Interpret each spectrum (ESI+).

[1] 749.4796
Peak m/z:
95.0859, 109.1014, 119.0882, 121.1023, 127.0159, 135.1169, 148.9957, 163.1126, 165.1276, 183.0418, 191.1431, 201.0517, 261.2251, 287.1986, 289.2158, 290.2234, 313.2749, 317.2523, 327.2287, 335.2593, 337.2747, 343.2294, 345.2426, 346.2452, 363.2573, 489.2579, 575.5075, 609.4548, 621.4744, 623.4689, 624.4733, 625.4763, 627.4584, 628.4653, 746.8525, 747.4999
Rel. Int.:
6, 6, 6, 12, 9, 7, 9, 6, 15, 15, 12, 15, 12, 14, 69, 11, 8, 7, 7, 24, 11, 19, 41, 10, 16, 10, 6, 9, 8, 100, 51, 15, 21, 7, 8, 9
Small ions: 163.1126 C11H15O+, 135.1169 C10H15+, 109.1014 C8H13+, 95.0859 C7H11+. Formula: undetermined. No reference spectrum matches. RT 10.3 min.

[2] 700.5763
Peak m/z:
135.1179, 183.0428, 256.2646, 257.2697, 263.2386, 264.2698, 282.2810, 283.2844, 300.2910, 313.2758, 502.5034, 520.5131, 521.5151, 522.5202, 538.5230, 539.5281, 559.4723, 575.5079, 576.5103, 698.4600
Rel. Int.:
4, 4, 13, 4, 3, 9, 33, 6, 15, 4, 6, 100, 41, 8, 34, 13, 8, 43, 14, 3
Composition C40H78NO8+; not identified further. RT 10.3 min.

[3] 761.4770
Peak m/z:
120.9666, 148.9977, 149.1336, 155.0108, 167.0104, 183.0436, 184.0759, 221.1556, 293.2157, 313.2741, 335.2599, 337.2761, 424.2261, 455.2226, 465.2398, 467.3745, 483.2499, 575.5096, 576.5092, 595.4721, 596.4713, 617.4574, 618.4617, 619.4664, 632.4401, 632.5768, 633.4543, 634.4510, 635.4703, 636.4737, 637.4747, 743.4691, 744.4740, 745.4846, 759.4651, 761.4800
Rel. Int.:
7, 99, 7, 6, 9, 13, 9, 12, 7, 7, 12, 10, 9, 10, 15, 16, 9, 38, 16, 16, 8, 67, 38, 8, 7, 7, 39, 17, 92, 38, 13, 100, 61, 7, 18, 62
Losses from the precursor: H2O to 743.4691. Formula: undetermined. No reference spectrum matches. RT 10.5 min.

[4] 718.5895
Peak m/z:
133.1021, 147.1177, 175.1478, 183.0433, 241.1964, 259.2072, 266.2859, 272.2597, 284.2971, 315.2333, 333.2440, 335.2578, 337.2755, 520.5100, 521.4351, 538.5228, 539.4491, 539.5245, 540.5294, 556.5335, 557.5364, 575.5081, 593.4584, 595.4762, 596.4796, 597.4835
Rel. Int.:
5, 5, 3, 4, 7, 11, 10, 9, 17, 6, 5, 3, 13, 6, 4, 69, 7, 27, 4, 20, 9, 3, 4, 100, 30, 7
Losses from the precursor: C6H10O5 to 556.5335, C6H12O6 to 538.5228. Ranked ion formulas (unconfirmed): C44H81NO4P+ 0.11. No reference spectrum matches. RT 10.5 min.

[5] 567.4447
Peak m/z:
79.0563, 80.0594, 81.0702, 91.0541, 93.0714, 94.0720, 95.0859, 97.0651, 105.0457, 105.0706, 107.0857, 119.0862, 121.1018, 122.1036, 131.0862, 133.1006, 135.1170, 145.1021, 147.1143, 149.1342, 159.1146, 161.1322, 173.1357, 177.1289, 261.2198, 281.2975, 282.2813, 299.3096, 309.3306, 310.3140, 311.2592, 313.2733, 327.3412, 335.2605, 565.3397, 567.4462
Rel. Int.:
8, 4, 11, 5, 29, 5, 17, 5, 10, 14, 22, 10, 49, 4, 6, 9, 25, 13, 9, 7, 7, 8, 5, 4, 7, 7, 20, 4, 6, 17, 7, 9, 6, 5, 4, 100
Small ions: 161.1322 C12H17+, 145.1021 C11H13+, 135.1170 C10H15+, 133.1006 C10H13+, 131.0862 C10H11+, 121.1018 C9H13+, 119.0862 C9H11+, 107.0857 C8H11+, 105.0706 C8H9+, 97.0651 C6H9O+, 95.0859 C7H11+, 91.0541 C7H7+, 81.0702 C6H9+. Formula: undetermined. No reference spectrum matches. RT 10.6 min.

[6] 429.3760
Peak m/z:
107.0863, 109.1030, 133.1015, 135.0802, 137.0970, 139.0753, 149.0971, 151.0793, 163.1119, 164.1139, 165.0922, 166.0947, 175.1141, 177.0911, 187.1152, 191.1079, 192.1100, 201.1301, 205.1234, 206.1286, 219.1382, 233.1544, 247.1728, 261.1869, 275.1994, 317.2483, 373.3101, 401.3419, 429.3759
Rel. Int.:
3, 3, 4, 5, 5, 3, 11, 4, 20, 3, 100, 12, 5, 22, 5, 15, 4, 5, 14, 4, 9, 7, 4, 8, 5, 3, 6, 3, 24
C29H49O2+; most likely C29H48O2 as [M+H]+. No structure assigned. RT 10.6 min.

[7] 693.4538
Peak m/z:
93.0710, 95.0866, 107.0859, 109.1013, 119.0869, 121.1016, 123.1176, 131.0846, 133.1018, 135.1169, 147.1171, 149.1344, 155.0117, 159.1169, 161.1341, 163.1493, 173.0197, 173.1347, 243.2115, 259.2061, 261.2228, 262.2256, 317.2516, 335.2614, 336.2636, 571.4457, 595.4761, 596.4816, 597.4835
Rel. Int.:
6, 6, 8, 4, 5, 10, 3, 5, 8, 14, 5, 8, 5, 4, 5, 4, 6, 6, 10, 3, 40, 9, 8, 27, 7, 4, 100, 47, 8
Composition C39H66O8P+; not identified further. RT 10.6 min.

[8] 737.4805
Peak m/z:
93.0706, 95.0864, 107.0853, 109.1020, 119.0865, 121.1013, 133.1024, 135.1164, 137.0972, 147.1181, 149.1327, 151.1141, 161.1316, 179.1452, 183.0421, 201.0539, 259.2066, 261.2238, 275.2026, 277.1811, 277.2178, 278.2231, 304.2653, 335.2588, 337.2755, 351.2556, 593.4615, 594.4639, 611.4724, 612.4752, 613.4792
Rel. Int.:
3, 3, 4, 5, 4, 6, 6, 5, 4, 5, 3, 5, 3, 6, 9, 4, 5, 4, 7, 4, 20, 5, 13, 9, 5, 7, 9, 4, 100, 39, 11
Small ions: 135.1164 C10H15+, 121.1013 C9H13+. Formula: undetermined. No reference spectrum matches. RT 10.6 min.

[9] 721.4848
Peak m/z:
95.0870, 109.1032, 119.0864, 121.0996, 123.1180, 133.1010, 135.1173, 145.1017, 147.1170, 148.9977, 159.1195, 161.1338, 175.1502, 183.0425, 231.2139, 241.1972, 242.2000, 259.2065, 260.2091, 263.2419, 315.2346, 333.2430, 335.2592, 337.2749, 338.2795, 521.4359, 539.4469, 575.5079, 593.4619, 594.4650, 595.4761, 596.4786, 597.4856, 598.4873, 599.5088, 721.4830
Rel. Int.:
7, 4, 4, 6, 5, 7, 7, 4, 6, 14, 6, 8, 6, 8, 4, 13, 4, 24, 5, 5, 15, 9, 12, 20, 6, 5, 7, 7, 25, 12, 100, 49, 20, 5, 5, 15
Composition C41H70O8P+; not identified further. RT 10.7 min.

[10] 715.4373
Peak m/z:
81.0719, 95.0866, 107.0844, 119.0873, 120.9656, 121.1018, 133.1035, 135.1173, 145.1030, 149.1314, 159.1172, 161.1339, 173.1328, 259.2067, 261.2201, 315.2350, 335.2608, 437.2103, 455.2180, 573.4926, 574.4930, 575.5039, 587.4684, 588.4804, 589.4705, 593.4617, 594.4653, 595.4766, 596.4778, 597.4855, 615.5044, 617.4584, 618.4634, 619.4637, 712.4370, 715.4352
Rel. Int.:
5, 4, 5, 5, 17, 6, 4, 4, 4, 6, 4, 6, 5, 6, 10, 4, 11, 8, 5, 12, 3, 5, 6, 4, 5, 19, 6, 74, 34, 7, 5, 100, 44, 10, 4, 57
Losses from the precursor: H3PO4 to 617.4584. Small ions: 121.1018 C9H13+. Formula: undetermined. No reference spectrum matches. RT 10.7 min.

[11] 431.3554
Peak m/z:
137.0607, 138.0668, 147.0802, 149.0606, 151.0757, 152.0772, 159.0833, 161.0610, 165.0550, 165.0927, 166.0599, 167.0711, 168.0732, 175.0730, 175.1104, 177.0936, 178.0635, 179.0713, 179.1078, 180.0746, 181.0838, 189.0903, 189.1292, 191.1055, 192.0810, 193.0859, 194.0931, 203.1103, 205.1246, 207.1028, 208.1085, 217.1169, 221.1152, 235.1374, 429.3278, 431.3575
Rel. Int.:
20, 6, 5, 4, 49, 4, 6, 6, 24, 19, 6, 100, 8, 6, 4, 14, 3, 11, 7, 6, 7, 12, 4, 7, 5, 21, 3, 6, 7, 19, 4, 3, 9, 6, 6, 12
C28H47O3+; most likely C28H46O3 as [M+H]+. No structure assigned. RT 10.7 min.
Structure candidates for C28H46O3 [M+H]+, most likely first: CC1=C(C)C2=C(CCC(C)(CCCC(C)CCCC(C)CCCC(C)C)O2)C(=O)C1=O (11%); CC(=CCC1=C(O)C(C)=C(C)C(=O)C1=O)CCCC(C)CCCC(C)CCCC(C)C (6%); Cc1c(O)cc2c(c1C)OC(C)(CCCC(C)CCCC(C)CCCC(C)C)CC2=O (5%); Cc1c(O)cc2c(c1C=O)OC(C)(CCCC(C)CCCC(C)CCCC(C)C)CC2 (3%); something else (75%)
Assigned peaks: 137.0607 C8H9O2+; 147.0802 C10H11O+; 149.0606 C9H9O2+; 151.0757 C9H11O2+; 165.0550 C9H9O3+; 167.0711 C9H11O3+; 179.0713 C10H11O3+; 189.0903 C12H13O2+; 191.1055 C12H15O2+; 193.0859 C11H13O3+; 207.1028 C12H15O3+

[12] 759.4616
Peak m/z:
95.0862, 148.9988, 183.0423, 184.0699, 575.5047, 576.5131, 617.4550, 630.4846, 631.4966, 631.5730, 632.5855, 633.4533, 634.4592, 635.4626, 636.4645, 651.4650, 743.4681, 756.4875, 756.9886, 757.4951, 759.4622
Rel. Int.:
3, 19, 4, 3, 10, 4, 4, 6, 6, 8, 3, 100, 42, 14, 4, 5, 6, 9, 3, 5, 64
Ranked ion formulas (unconfirmed): C43H68O9P+ 0.09. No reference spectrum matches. RT 10.7 min.

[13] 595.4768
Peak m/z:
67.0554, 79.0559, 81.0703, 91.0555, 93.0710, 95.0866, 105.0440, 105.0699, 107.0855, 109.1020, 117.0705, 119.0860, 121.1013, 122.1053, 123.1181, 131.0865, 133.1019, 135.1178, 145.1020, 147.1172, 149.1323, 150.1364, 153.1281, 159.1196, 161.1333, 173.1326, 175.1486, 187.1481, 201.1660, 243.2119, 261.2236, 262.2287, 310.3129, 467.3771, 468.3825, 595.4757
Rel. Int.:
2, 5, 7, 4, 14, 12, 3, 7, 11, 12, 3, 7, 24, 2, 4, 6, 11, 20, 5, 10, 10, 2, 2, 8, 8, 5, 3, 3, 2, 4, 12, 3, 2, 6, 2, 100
Tentative composition C39H63O4+. This scan alone may not settle the call. RT 10.9 min.
Assigned peaks: 81.0703 C6H9+; 105.0699 C8H9+; 107.0855 C8H11+; 109.1020 C8H13+; 117.0705 C9H9+; 119.0860 C9H11+; 121.1013 C9H13+; 131.0865 C10H11+; 133.1019 C10H13+; 135.1178 C10H15+; 145.1020 C11H13+; 147.1172 C11H15+; 149.1323 C11H17+; 153.1281 C10H17O+; 161.1333 C12H17+; 173.1326 C13H17+; 175.1486 C13H19+; 187.1481 C14H19+; 243.2119 C18H27+; 595.4757 C39H63O4+ precursor

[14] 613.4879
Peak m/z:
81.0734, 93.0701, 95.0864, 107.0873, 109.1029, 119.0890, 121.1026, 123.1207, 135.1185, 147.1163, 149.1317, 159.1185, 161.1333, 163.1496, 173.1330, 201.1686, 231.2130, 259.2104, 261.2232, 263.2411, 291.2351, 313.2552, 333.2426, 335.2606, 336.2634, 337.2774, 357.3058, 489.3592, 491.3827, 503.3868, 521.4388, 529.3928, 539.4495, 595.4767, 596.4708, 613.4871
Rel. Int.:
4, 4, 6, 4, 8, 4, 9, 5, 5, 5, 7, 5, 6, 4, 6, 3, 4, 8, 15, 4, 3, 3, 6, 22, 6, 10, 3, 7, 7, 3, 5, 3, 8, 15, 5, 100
Losses from the precursor: H2O to 595.4767. Small ions: 173.1330 C13H17+, 161.1333 C12H17+, 149.1317 C11H17+, 147.1163 C11H15+, 95.0864 C7H11+, 93.0701 C7H9+. Formula: undetermined. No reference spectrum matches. RT 10.9 min.

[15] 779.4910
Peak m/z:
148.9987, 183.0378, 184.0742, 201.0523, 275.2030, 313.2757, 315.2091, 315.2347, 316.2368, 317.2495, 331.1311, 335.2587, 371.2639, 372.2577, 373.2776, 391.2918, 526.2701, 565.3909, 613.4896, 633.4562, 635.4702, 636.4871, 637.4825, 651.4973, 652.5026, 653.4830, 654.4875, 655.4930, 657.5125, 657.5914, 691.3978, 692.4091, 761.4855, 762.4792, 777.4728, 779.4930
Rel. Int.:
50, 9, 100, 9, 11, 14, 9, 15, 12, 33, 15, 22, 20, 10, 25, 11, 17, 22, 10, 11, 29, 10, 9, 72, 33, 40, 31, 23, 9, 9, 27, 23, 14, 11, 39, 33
Formula: undetermined. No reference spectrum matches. RT 11.1 min.

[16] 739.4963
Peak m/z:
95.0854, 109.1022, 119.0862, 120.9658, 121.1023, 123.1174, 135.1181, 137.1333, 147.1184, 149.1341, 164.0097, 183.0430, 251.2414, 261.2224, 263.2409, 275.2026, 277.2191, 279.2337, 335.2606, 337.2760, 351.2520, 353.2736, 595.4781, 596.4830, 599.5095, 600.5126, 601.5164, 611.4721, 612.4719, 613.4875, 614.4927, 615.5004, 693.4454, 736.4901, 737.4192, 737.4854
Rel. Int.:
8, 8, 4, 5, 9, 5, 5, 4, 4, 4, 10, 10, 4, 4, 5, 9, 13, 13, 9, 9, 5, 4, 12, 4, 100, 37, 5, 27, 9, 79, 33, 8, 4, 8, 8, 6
Small ions: 123.1174 C9H15+, 109.1022 C8H13+, 95.0854 C7H11+. Formula: undetermined. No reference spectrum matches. RT 11.1 min.

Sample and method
Source given for the study: food metagenome
MS platform: maXis
Sample metadata: extract: ethanol-water (19:1); material: Kohlrabi_raw; food category: food_source_plant; method: C18 reverse phase UHPLC, ESI positive, Bruker maXis impact HD; setting: solid material, frozen
Study: GFOP - Food - Beverage - Data set 1
MassIVE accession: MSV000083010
